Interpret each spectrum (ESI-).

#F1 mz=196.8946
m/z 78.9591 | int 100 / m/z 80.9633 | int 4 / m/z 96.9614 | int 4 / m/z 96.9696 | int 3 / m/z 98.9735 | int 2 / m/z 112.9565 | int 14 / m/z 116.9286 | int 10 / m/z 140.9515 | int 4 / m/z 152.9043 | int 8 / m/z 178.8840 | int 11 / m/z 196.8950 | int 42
Likely inorganic or metal-containing ion. tR 0.7 min. Collision energy 60.

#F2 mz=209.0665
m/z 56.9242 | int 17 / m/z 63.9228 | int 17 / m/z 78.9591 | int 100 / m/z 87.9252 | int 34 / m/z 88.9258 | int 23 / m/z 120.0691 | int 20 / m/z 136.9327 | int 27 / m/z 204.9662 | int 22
The ion is C7H13O7-. A better scan would help confirm this. Some main peaks are unassigned, so the spectrum may be mixed. tR 0.7 min. Collision energy 60.

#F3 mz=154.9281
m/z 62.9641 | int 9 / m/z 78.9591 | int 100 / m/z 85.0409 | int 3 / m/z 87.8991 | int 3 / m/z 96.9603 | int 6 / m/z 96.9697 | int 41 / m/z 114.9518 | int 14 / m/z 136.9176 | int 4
Likely inorganic or metal-containing ion. tR 0.6 min. Collision energy 60.

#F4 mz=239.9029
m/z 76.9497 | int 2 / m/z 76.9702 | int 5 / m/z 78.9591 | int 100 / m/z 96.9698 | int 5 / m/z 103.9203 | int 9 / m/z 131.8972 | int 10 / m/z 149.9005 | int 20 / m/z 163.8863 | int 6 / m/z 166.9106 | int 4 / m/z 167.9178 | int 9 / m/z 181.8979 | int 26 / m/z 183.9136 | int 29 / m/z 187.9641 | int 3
Likely inorganic or metal-containing ion. tR 0.6 min. Collision energy 60.

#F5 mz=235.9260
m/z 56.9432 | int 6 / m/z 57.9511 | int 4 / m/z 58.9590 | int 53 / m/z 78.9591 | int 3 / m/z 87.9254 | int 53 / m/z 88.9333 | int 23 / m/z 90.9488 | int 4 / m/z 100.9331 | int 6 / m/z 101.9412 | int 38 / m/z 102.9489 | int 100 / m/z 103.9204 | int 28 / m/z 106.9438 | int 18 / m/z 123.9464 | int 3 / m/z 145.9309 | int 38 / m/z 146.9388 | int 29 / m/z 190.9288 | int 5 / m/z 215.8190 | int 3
Likely inorganic or metal-containing ion. tR 0.6 min. Collision energy 60.

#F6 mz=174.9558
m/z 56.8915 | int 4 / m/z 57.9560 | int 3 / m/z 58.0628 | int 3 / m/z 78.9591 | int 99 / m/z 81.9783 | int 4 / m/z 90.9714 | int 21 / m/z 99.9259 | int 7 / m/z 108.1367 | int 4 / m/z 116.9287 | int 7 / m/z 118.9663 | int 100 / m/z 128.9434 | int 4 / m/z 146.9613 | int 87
Likely inorganic or metal-containing ion. tR 0.8 min. Collision energy 60.

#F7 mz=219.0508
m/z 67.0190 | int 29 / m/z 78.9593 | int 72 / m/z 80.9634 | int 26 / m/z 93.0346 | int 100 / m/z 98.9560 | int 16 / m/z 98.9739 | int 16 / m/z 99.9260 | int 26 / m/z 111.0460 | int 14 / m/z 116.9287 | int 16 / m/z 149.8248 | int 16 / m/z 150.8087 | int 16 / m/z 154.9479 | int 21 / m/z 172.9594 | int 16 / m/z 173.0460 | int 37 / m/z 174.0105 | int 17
The ion is C8H11O7-. Some main peaks are unassigned, so the spectrum may be mixed. tR 0.7 min. Collision energy 60.

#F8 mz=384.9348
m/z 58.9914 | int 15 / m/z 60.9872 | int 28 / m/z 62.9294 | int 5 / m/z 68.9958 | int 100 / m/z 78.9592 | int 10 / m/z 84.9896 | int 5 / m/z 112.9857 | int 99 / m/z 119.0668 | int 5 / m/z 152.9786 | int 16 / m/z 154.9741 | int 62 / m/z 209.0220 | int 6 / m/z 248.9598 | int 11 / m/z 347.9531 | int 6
Likely inorganic or metal-containing ion. tR 0.7 min. Collision energy 60.

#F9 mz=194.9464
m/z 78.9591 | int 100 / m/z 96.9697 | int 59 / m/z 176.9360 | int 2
Likely inorganic or metal-containing ion. tR 0.8 min. Collision energy 60.

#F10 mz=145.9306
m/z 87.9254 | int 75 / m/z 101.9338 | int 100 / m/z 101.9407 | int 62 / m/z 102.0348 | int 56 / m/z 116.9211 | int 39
Likely inorganic or metal-containing ion. tR 0.7 min. Collision energy 60.

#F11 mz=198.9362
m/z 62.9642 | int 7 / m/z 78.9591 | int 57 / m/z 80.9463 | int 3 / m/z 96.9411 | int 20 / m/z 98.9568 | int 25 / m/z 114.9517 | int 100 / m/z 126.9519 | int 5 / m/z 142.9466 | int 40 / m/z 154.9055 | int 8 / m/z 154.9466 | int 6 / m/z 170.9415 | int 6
Likely inorganic or metal-containing ion. tR 0.7 min. Collision energy 60.

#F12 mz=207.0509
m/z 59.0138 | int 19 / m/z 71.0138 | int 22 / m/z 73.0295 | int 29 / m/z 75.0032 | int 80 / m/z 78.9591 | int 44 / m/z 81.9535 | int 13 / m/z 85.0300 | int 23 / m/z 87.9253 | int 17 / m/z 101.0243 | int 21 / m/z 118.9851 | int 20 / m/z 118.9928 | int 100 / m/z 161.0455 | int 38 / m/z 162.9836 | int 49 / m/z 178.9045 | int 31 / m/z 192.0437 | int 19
The ion is C7H11O7-. Some main peaks are unassigned, so the spectrum may be mixed. tR 0.7 min. Collision energy 60.

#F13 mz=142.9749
m/z 71.0137 | int 11 / m/z 75.0089 | int 8 / m/z 78.9591 | int 100 | ion O3P- / m/z 96.9698 | int 43 | ion H2O4P- / m/z 98.9393 | int 19 / m/z 99.9351 | int 7 / m/z 105.9168 | int 6 / m/z 114.9518 | int 23 / m/z 139.9613 | int 9
Best ion formula, uncertain: CH4O6P-. tR 0.8 min. Collision energy 60.

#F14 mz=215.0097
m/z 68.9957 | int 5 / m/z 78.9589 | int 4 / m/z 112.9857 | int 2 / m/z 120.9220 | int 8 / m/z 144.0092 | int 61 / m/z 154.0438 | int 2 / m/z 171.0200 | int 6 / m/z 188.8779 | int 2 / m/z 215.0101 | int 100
Likely formula C10H4N2O4 ([M-H]-, ion C10H3N2O4-). tR 0.7 min. Collision energy 60.
Candidates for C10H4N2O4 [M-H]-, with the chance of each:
pyrrolo[3,4-f]isoindole-1,3,5,7-tetrone, O=c1[nH]c(=O)c2cc3c(=O)[nH]c(=O)c3cc12 (22%)
pyrrolo[3,4-e]isoindole-1,3,6,8-tetrone, O=c1[nH]c(=O)c2c1ccc1c(=O)[nH]c(=O)c12 (4%)
3,5-diiminofuro[3,4-f][2]benzofuran-1,7-dione, N=c1oc(=O)c2cc3c(=O)oc(=N)c3cc12 (3%)
none of these (71%)

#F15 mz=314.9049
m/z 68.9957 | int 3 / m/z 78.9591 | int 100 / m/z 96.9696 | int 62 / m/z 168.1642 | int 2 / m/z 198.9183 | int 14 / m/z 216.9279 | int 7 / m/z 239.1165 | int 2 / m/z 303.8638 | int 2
Likely inorganic or metal-containing ion. tR 0.7 min. Collision energy 60.

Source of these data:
Acquired on: Thermo Q Exactive Orbitrap
Study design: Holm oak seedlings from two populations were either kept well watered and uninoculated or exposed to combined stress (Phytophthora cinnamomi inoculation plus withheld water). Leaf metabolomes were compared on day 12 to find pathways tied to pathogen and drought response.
Material: salicylic acid, abscisic acid, jasmonic acid, hydroxytyrosol mix
Method: negative mode
Run type: standard
Run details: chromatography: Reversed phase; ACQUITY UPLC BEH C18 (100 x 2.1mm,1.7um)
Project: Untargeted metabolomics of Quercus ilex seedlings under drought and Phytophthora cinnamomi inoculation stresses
